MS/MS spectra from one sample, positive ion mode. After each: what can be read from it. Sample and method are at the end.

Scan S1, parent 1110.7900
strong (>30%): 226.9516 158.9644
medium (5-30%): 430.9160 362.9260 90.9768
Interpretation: Likely salt cluster ion: C16H12O28F6Na15+. tR 12.7 min.

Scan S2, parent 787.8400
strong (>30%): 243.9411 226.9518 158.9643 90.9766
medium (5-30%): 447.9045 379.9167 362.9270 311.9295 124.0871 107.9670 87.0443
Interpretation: Likely salt cluster ion: C10H10NO23Na12+. tR 12.7 min.

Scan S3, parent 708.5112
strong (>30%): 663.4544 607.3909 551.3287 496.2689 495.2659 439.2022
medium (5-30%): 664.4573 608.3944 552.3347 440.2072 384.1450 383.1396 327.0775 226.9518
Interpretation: Mass differences fit C2H7N to 663.4544. Candidate ion formulas, none certain: C37H76NO7P2+ (score 0.10, explains 91%). tR 12.7 min.

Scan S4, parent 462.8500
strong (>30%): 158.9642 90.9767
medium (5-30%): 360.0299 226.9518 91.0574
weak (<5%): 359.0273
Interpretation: Likely salt cluster ion: C4H8O10Cl2Na6K+. tR 12.7 min.

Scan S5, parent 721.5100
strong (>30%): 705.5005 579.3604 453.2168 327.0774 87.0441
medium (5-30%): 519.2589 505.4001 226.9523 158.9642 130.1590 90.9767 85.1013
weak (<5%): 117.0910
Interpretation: Ion formula probably C44H70N2O4P+. Another ion of the same compound would help confirm this. tR 12.7 min.

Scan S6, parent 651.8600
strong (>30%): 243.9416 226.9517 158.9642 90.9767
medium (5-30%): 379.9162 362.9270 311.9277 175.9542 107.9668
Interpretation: Reads as inorganic or metal-containing ion. tR 12.7 min.

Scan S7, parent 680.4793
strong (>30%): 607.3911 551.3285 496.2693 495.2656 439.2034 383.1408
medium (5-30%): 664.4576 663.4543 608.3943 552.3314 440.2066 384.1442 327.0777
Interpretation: [M+NH4]+ of C42H63O4P, probably Tris(2,4-di-tert-butylphenyl)phosphate, CC(C)(C)c1ccc(OP(=O)(Oc2ccc(C(C)(C)C)cc2C(C)(C)C)Oc2ccc(C(C)(C)C)cc2C(C)(C)C)c(C(C)(C)C)c1. tR 12.8 min.
Assigned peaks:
  664.4576: C42H65O4P+•
  663.4543: C42H64O4P+ (loss of NH3)
  607.3911: C38H56O4P+ (loss of C4H11N)
  551.3285: C34H48O4P+ (loss of C8H19N)
  495.2656: C30H40O4P+ (loss of C12H27N)
  439.2034: C26H32O4P+
  383.1408: C22H24O4P+
  327.0777: C18H16O4P+
Possible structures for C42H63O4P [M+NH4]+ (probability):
  Tris(2,4-di-tert-butylphenyl)phosphate, CC(C)(C)c1ccc(OP(=O)(Oc2ccc(C(C)(C)C)cc2C(C)(C)C)Oc2ccc(C(C)(C)C)cc2C(C)(C)C)c(C(C)(C)C)c1, p=86%
  something else, p=14%

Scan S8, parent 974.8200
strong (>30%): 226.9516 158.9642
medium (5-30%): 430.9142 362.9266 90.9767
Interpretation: Likely salt cluster ion: C14H10O24F6Na13+. tR 12.8 min.

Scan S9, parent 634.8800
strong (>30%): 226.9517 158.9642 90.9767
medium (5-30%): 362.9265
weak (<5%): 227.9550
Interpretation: Reads as inorganic or metal-containing ion. tR 12.8 min.

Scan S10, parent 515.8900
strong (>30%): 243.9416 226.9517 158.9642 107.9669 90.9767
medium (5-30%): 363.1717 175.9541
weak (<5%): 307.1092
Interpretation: Reads as inorganic or metal-containing ion. tR 12.8 min.

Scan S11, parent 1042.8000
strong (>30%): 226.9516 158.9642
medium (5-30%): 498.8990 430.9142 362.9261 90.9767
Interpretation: Likely salt cluster ion: C15H11O26F6Na14+. tR 12.8 min.

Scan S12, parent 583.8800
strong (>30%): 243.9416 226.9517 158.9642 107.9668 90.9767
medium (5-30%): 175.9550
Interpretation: Reads as inorganic or metal-containing ion. tR 12.8 min.

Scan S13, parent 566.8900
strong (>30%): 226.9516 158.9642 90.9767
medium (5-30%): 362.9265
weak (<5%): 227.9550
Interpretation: Reads as inorganic or metal-containing ion. tR 12.9 min.

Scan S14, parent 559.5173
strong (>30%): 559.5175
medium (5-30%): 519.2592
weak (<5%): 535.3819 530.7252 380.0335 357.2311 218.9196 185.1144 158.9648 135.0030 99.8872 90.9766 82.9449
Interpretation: Reads as inorganic or metal-containing ion. This scan alone may not settle the call. tR 12.9 min.

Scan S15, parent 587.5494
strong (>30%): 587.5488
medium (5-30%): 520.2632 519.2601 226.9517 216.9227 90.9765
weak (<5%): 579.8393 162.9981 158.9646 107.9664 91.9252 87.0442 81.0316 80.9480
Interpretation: Reads as inorganic or metal-containing ion. This scan alone may not settle the call. tR 12.9 min.

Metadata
Mass spectrometer: Q Exactive
Method: positive mode
Run type: blank
Project: Marine DOM Hawaii K-Bay Survey
MassIVE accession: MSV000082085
